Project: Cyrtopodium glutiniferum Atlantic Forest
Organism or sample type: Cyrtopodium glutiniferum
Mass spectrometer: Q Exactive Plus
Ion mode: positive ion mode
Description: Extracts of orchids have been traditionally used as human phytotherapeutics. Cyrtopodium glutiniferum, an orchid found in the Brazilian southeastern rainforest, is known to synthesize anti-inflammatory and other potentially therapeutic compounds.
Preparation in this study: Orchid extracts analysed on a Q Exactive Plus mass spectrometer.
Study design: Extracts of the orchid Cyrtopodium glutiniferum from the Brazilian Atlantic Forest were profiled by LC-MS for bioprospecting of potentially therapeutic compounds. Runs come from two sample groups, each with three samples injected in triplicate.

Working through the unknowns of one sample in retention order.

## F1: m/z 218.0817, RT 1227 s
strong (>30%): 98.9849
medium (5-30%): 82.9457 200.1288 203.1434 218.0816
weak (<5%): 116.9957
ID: Ion formula C12H12NO3+; adduct and structure open. Another ion of the same compound would help confirm this. Much of the strong signal is not assigned to this ion.

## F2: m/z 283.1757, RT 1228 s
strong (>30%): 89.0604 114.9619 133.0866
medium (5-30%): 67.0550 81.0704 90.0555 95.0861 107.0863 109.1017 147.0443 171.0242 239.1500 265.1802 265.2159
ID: Tentative composition C12H27O7+. Likely class: Organooxygen compounds. Confidence 0.85.
Peak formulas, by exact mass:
- 67.0550 = C5H7+
- 81.0704 = C6H9+
- 89.0604 = C4H9O2+
- 95.0861 = C7H11+
- 107.0863 = C8H11+
- 109.1017 = C8H13+
- 133.0866 = C6H13O3+
- 239.1500 = C10H23O6+ (loss of C2H4O)

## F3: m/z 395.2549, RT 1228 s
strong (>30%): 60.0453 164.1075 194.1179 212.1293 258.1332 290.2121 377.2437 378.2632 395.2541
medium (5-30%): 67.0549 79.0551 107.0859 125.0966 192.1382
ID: Likely formula C21H34N2O5 ([M+H]+, ion C21H35N2O5+). Likely class: Carboxylic acids and derivatives. Confidence 0.79.
Peak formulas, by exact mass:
- 60.0453 = C2H6NO+
- 67.0549 = C5H7+
- 79.0551 = C6H7+
- 107.0859 = C8H11+
- 125.0966 = C8H13O+
- 164.1075 = C10H14NO+
- 194.1179 = C11H16NO2+
- 212.1293 = C11H18NO3+
- 290.2121 = C18H28NO2+
- 395.2541 = C21H35N2O5+ precursor
